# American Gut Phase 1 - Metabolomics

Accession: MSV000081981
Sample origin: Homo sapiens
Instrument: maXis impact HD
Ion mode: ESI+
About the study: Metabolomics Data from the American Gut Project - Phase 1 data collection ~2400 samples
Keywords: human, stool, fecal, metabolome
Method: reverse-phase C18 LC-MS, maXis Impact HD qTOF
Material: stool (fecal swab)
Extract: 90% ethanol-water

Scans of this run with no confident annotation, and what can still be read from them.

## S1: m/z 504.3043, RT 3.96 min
(80.0544 241); (87.0431 277) = C4H7O2+; (89.0586 775) = C4H9O2+; (102.0671 183); (113.0595 78) = C6H9O2+; (124.0800 155); (131.0690 126) = C6H11O3+; (133.0863 999) = C6H13O3+; (146.0558 64); (146.0931 227); (155.1001 487); (160.1104 67); (166.0936 110); (167.1012 94); (168.1076 91); (175.0895 59); (177.1133 580); (199.1246 218); (210.1202 129); (217.1303 73); (221.1380 344) = C10H21O5+; (232.1392 94); (243.1500 97); (265.1641 59) = C12H25O6+; (353.2425 62); (375.1906 65); (397.2420 79) = C18H37O9+; (414.6953 59)
Interpretation: Ion formula probably C21H46NO12+. This scan alone may not settle the call. (p = 0.69)

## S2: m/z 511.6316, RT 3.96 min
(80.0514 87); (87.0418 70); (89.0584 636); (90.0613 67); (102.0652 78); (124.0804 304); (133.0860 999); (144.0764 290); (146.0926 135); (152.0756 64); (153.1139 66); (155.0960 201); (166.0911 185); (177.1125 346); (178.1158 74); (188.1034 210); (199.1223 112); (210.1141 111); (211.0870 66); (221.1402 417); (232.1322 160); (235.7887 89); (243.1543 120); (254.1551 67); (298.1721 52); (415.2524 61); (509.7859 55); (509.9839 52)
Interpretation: By mass alone: 133.0860 C6H13O3+, 102.0652 C3H8N3O+. Formula: undetermined. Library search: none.

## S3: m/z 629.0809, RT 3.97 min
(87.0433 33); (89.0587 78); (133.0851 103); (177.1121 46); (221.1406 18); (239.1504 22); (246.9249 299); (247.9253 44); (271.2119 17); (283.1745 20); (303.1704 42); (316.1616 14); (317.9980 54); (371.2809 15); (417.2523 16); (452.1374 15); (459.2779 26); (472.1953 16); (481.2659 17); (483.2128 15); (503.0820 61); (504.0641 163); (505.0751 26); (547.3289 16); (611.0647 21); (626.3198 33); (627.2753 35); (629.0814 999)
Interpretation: By mass alone: 89.0587 C4H9O2+, 87.0433 C4H7O2+. Formula: undetermined. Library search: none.

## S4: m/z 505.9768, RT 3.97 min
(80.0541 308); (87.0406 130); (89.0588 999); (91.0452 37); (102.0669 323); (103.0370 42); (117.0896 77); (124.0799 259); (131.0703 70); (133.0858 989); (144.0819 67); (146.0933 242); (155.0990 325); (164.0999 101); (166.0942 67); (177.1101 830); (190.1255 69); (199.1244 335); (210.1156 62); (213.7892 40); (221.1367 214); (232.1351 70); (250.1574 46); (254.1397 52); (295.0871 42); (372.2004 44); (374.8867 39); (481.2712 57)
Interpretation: By mass alone: 131.0703 C6H11O3+, 89.0588 C4H9O2+. Formula: undetermined. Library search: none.

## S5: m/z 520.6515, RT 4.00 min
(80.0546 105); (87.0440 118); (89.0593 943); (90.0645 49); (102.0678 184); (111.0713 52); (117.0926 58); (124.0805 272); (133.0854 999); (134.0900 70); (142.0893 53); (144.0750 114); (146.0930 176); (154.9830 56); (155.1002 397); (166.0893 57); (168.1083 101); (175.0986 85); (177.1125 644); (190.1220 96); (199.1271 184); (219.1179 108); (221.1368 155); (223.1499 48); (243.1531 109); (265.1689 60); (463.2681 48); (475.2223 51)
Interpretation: By mass alone: 89.0593 C4H9O2+, 87.0440 C4H7O2+. Formula: undetermined. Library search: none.

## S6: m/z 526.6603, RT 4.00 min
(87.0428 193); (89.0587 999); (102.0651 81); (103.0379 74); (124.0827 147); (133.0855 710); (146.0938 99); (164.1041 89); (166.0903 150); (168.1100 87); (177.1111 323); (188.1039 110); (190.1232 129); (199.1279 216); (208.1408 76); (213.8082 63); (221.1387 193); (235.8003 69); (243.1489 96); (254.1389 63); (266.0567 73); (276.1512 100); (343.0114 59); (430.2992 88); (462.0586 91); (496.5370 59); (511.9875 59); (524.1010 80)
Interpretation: By mass alone: 103.0379 C4H7O3+, 102.0651 C3H8N3O+, 89.0587 C4H9O2+. Formula: undetermined. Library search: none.

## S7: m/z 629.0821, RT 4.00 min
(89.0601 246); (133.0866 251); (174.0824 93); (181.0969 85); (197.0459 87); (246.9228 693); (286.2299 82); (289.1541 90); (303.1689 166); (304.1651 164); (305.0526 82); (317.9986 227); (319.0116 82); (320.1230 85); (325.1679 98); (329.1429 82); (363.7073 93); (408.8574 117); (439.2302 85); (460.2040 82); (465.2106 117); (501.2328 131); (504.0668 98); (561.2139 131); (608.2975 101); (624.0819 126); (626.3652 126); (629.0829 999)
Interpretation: By mass alone: 133.0866 C6H13O3+, 89.0601 C4H9O2+. Formula: undetermined. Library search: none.

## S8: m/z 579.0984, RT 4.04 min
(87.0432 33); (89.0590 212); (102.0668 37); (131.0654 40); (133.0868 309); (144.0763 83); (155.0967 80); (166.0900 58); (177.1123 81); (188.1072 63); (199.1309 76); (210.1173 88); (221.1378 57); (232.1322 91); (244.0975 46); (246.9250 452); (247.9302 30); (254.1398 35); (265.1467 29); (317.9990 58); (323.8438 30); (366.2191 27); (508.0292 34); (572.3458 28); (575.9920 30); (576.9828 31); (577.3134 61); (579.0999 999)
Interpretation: By mass alone: 89.0590 C4H9O2+, 87.0432 C4H7O2+. Formula: undetermined. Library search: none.

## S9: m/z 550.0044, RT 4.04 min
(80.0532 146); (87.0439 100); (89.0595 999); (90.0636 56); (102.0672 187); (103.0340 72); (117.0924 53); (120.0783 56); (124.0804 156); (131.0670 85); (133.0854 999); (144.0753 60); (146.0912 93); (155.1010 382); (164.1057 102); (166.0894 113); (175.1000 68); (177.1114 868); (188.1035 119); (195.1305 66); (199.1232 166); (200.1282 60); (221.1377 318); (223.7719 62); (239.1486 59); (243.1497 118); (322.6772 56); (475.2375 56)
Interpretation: By mass alone: 146.0912 C5H12N3O2+, 89.0595 C4H9O2+, 87.0439 C4H7O2+. Formula: undetermined. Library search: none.

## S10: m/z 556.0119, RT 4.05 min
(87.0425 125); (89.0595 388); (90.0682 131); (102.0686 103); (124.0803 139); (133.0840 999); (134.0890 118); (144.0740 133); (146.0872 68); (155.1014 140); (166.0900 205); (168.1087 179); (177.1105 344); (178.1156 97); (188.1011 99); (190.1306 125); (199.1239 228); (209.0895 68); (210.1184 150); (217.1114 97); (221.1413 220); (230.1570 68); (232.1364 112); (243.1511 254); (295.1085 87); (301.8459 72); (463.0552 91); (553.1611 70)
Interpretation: By mass alone: 89.0595 C4H9O2+. Formula: undetermined. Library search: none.

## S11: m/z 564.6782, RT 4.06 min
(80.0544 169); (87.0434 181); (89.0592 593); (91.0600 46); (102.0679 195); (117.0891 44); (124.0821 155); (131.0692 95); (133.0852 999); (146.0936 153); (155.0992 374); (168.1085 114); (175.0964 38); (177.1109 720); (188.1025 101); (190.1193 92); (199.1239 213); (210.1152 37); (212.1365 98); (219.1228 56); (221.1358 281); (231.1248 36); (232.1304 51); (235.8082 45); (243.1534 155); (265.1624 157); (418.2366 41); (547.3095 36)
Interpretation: By mass alone: 89.0592 C4H9O2+, 87.0434 C4H7O2+. Formula: undetermined. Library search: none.

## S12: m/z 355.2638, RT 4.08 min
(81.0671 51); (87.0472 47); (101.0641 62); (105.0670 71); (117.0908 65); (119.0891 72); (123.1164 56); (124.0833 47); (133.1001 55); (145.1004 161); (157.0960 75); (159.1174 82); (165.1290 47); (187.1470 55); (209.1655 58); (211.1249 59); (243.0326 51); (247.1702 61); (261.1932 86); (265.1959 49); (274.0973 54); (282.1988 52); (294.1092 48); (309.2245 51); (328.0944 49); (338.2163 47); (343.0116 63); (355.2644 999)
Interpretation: Ion formula probably C24H35O2+.

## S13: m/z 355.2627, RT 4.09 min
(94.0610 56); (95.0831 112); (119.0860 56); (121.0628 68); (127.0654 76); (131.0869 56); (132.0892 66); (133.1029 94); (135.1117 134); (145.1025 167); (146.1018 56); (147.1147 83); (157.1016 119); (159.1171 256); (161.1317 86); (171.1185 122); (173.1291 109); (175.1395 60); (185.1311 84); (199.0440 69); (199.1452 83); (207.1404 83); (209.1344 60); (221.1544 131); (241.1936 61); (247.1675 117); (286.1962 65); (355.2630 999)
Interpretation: Composition C24H35O2+; not identified further.

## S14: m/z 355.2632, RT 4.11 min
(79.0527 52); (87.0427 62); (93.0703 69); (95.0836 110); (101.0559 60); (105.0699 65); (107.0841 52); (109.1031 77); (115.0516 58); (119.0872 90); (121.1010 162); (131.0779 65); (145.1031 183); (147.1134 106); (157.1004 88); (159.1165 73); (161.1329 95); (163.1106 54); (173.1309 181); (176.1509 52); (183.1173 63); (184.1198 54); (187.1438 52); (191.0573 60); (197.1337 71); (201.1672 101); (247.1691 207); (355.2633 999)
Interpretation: Ion formula probably C24H35O2+.

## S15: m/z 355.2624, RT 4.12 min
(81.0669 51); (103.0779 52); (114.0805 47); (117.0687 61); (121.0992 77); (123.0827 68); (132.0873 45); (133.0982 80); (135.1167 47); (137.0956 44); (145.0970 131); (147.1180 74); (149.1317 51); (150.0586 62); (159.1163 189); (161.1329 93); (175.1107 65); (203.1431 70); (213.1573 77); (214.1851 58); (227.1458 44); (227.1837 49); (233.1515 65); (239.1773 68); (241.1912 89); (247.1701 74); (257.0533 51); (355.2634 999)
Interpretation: Ion formula probably C24H35O2+.

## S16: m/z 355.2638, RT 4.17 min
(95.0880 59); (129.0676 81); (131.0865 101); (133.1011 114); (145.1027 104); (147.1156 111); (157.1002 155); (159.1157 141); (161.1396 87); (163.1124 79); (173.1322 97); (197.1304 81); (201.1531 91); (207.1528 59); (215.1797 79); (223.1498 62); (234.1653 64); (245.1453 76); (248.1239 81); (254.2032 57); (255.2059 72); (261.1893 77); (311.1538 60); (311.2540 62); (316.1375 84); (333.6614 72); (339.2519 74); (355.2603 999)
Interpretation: Composition C24H35O2+; not identified further.

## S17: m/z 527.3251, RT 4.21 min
(80.0529 234); (86.1004 65); (87.0452 107); (89.0588 999) = C4H9O2+; (90.0626 133); (102.0668 154); (124.0776 82); (133.0852 651) = C6H13O3+; (144.0749 65); (155.0992 141); (166.0907 110); (168.1057 98); (175.0930 59); (177.1123 351); (188.1008 61); (193.1239 64); (199.1288 234); (221.1378 249) = C10H21O5+; (232.1319 130); (240.1130 80); (243.1523 67); (247.1270 68); (254.1464 113); (265.1668 77); (319.2111 62) = C16H31O6+; (414.2829 77); (482.9761 59); (525.3007 62)
Interpretation: Ion formula probably C28H47O9+. This scan alone may not settle the call. (p = 0.59)

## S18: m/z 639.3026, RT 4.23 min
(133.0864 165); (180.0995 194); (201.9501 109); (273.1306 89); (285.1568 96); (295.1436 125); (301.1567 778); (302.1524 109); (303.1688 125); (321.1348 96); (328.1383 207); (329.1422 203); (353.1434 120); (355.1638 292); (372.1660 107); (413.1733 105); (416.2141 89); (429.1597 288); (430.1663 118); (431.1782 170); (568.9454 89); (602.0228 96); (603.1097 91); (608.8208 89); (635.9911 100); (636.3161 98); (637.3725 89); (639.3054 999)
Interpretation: By mass alone: 133.0864 C6H13O3+. Tentative formulas, best first: C33H43N4O9+, score 0.12. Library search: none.

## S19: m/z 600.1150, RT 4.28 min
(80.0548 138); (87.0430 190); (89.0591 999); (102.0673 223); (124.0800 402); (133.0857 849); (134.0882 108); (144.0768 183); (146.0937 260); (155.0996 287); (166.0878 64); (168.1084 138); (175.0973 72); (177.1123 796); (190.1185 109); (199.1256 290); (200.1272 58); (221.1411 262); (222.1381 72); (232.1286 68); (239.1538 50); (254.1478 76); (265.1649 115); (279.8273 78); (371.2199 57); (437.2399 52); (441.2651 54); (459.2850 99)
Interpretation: By mass alone: 89.0591 C4H9O2+, 87.0430 C4H7O2+. Formula: undetermined. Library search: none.
